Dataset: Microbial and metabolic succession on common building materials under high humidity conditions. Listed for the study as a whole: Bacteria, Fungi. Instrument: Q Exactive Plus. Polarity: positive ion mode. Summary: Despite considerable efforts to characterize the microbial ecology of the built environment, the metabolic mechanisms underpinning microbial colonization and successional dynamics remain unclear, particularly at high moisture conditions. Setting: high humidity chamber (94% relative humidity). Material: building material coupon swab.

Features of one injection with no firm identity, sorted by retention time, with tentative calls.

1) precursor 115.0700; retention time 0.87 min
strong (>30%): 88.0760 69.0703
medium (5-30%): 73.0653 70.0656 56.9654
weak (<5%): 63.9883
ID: No formula scored well. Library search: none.

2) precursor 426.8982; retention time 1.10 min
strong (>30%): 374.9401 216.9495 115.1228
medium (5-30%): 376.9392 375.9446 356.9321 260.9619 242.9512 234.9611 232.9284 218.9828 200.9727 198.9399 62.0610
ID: Reads as inorganic or metal-containing ion.

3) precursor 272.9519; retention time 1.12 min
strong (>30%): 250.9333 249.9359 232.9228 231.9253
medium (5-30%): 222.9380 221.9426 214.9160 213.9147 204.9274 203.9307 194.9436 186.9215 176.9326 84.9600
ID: Reads as inorganic or metal-containing ion.

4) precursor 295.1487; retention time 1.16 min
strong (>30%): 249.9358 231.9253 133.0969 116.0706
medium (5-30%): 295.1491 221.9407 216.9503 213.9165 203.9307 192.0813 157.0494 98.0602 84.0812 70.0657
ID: Neutral losses: C6H10O5 to 133.0969. Low-mass fragments fit 133.0969 C5H13N2O2+, 116.0706 C5H10NO2+, 98.0602 C5H8NO+, 84.0812 C5H10N+, 70.0657 C4H8N+. No formula scored well. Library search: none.

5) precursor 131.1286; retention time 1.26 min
strong (>30%): 114.1025 [C5H12N3+ loss of NH3] 72.9376 72.0812 [C4H10N+ loss of CH5N3] 71.9407 60.0562
medium (5-30%): 131.1287 [precursor] 113.9636 112.9667 97.0762 90.9479 86.0966 85.0844 84.0811
weak (<5%): 114.0549
ID: [M+H]+ of C5H14N4; best candidate, uncertain: Agmatine, N=C(N)NCCCCN. Likely class: Organonitrogen compounds.
Chance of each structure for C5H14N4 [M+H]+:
  Agmatine, N=C(N)NCCCCN, p=0.53
  none of these, p=0.47

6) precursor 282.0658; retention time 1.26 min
strong (>30%): 208.0303 [C7H11KN3S+ loss of C3H6O2] 194.9982 [C6H8KN2OS+ loss of C4H9NO]
medium (5-30%): 282.0687 [precursor] 253.0556 240.9172 235.9609 234.9599 223.0538 218.9470 217.9515 216.9504 198.9397 154.1334 [C8H16N3+] 84.9117
ID: Ion formula probably C10H17KN3O2S+. Another ion of the same compound would help confirm this.

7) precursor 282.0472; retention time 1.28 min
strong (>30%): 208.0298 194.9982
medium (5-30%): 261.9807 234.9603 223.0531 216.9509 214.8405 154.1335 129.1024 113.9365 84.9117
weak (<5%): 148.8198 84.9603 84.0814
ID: Low-mass fragments fit 129.1024 C6H13N2O+. No formula scored well. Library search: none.

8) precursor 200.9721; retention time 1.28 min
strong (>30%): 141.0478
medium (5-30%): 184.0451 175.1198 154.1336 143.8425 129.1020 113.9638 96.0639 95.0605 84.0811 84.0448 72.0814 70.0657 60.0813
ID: No formula scored well. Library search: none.

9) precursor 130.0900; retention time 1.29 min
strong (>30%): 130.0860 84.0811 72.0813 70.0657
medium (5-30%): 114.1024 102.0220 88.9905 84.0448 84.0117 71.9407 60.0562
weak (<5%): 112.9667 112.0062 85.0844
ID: No formula scored well. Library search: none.

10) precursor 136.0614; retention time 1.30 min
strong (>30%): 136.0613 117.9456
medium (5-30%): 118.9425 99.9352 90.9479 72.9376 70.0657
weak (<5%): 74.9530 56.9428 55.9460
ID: Reads as inorganic or metal-containing ion.

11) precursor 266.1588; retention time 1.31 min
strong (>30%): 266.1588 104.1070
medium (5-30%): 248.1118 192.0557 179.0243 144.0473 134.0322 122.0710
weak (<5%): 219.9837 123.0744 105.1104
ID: Ion C11H24NO6+, likely [M]+ of C11H24NO6; structure open.

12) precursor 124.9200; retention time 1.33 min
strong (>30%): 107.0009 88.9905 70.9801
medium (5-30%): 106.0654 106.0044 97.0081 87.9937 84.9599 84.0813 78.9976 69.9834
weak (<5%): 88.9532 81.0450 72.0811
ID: No formula scored well. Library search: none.

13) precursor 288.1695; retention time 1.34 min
strong (>30%): 288.1700 [precursor] 148.0752 [C9H10NO+]
medium (5-30%): 229.1543 220.1047 175.1187 149.0790 70.0657 [C4H8N+]
weak (<5%): 156.1130 [C7H14N3O+] 119.0853 [C9H11+] 86.0966 [C5H12N+]
ID: Ion C16H22N3O2+, likely [M+H]+ of C16H21N3O2; structure open.

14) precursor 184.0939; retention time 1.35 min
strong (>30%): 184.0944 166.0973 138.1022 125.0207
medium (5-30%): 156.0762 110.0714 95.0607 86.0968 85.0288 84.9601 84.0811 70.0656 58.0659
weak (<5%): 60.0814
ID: Composition C7H15NNaO3+; not identified further. Another ion of the same compound would help confirm this.

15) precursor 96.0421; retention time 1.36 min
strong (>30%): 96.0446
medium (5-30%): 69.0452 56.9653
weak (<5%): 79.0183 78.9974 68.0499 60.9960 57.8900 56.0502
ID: Low-mass fragments fit 56.0502 C3H6N+. No formula scored well. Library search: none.

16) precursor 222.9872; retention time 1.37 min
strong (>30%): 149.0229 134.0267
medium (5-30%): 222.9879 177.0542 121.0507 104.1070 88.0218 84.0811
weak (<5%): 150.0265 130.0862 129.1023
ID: No formula scored well. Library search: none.

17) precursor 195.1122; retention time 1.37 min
strong (>30%): 195.1123 [precursor] 109.0761 [C6H9N2+ loss of C4H6O2] 101.0599 [C5H9O2+ loss of C5H6N2] 87.0444 [C4H7O2+] 86.0968 [C5H12N+] 84.0811 [C5H10N+]
medium (5-30%): 175.1185 130.0856 [C6H12NO2+ loss of C4H3N] 129.1020 [C6H13N2O+ loss of C4H2O] 110.0603 [C6H8NO+ loss of C4H7NO] 95.0606 [C5H7N2+] 84.0447 [C4H6NO+] 72.0813 [C4H10N+] 55.0547 [C4H7+]
ID: Ion C10H15N2O2+, likely [M+H]+ of C10H14N2O2; structure open.

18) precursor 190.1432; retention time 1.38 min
strong (>30%): 190.1433 [precursor]
medium (5-30%): 174.0757 148.0964 [C6H14NO3+ loss of C3H6] 144.1376 [C8H18NO+ loss of CH2O2] 144.1127 130.0860 [C6H12NO2+ loss of C3H8O] 128.0703 [C6H10NO2+ loss of C3H10O] 84.0811 [C5H10N+] 74.0605 [C3H8NO+] 72.0813 [C4H10N+] 62.0607 [C2H8NO+] 60.0814 [C3H10N+]
weak (<5%): 134.0808 [C5H12NO3+ loss of C4H8] 85.0651 [C5H9O+]
ID: Ion C9H20NO3+, likely [M+H]+ of C9H19NO3; structure open.

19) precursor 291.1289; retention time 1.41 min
strong (>30%): 291.1288 [precursor] 176.0661 [C5H10N3O4+] 175.1186 [C6H15N4O2+] 159.0758 [C6H11N2O3+] 158.0917 [C6H12N3O2+] 118.0862 [C5H12NO2+] 116.0706 [C5H10NO2+] 115.0866 [C5H11N2O+] 72.0813 [C4H10N+] 70.0657 [C4H8N+]
medium (5-30%): 228.0971 [C9H14N3O4+ loss of CH5NO2] 158.0560 [C5H8N3O3+] 148.0751 [C9H10NO+] 143.1172 [C7H15N2O+]
ID: [M+H]+ of C10H18N4O6; best candidate, uncertain: Argininosuccinic acid, N=C(NCCCC(N)C(=O)O)NC(CC(=O)O)C(=O)O. Likely class: Carboxylic acids and derivatives.
Chance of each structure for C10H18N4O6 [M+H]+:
  Argininosuccinic acid, N=C(NCCCC(N)C(=O)O)NC(CC(=O)O)C(=O)O, p=0.55
  N=C(N)N(CCCC(N)C(=O)O)C(CC(=O)O)C(=O)O, p=0.03
  none of these, p=0.42

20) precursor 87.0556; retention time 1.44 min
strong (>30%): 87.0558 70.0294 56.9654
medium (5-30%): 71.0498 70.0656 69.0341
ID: Neutral losses: NH3 to 70.0294. Low-mass fragments fit 70.0294 C3H4NO+. No formula scored well. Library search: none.

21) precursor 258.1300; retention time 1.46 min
strong (>30%): 104.1071 [C5H14NO+]
medium (5-30%): 171.0623 [C6H12NaO4+ loss of C4H9NO]
weak (<5%): 258.1318 [precursor] 184.0730
ID: Ion formula probably C10H21NNaO5+. Another ion of the same compound would help confirm this.

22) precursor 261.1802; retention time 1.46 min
strong (>30%): 144.1014 [C7H14NO2+] 118.0861 [C5H12NO2+] 85.0287 [C4H5O2+]
medium (5-30%): 147.0758 [C5H11N2O3+] 130.0495 [C5H8NO3+] 104.1070 [C5H14NO+] 86.0967 [C5H12N+] 84.0811 [C5H10N+]
weak (<5%): 201.0925 145.1051 130.0859 [C6H12NO2+]
ID: Ion formula probably C12H25N2O4+.

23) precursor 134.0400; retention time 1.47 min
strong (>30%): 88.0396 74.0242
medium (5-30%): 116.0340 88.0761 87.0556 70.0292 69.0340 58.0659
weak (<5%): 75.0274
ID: Low-mass fragments fit 87.0556 C3H7N2O+, 70.0292 C3H4NO+. No formula scored well. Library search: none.

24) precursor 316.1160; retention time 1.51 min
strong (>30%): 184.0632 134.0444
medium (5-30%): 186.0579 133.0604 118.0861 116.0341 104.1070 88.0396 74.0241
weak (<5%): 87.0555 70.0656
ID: Low-mass fragments fit 118.0861 C5H12NO2+, 116.0341 C4H6NO3+, 104.1070 C5H14NO+, 88.0396 C3H6NO2+, 74.0241 C2H4NO2+. No formula scored well. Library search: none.

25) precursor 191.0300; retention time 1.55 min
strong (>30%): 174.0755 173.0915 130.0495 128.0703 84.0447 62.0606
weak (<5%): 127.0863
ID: No formula scored well. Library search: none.

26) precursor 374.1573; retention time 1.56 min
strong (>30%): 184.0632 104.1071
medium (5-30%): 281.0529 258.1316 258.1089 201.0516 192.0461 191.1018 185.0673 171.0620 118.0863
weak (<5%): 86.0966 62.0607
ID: Low-mass fragments fit 118.0863 C5H12NO2+, 104.1071 C5H14NO+. No formula scored well. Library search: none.

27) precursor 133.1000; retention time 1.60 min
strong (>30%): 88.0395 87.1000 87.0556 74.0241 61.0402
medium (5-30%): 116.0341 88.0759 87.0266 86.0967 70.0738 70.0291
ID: No formula scored well. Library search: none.

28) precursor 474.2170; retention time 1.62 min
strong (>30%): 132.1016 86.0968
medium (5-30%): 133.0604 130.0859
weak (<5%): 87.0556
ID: Low-mass fragments fit 132.1016 C6H14NO2+, 130.0859 C6H12NO2+, 86.0968 C5H12N+. No formula scored well. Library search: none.

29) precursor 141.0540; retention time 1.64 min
strong (>30%): 113.0596 [C6H9O2+ loss of CO] 83.0494 [C5H7O+ loss of C2H2O2] 55.0185 [C3H3O+ loss of C4H6O2]
medium (5-30%): 141.0542 [precursor] 123.0439 [C7H7O2+ loss of H2O] 113.0346 111.0438 [C6H7O2+ loss of CH2O] 96.0809 95.0494 [C6H7O+ loss of CH2O2] 85.0286 [C4H5O2+ loss of C3H4O] 74.0968 71.0496 [C4H7O+ loss of C3H2O2] 67.0547 [C5H7+ loss of C2H2O3] 55.0548 [C4H7+ loss of C3H2O3]
ID: Ion C7H9O3+, likely [M+H]+ of C7H8O3; structure open.
